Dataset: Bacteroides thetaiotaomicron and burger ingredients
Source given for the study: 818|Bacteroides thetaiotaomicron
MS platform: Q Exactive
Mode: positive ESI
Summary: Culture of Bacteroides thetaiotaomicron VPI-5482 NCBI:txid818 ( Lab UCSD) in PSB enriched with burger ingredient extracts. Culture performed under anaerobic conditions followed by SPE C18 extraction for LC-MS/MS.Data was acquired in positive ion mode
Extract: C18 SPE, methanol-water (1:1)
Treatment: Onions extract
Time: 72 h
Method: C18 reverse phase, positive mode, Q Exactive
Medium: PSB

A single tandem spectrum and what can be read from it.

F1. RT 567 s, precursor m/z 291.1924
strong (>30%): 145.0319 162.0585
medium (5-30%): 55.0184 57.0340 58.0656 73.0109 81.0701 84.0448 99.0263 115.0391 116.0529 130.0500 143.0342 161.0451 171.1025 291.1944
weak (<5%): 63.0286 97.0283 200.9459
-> By mass alone: 161.0451 C6H9O5+, 130.0500 C5H8NO3+, 115.0391 C5H7O3+, 84.0448 C4H6NO+, 81.0701 C6H9+, 58.0656 C3H8N+, 57.0340 C3H5O+, 55.0184 C3H3O+. Commonly read as 84.0448 (glutamate or glutamine fragment), though other structures fit. No formula scored well. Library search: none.
